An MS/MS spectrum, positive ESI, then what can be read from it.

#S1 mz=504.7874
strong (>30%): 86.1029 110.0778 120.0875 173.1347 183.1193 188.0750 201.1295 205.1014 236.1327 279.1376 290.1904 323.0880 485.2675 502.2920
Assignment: No confident match or formula. Observed at 3.7 min.

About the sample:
Organism or sample type: Mus musculus
Instrument: impact
Material: feces
Method: LC-MS C18 positive ESI, maXis Impact
Latitude and longitude as deposited: 32.84 N, 117.26 W
Extract: 50% methanol
Health: Chagas disease (infected)
Treatment: Trypanosoma cruzi infection (CL+Luc)
Time: day 0 post-infection
Infection phase: pre
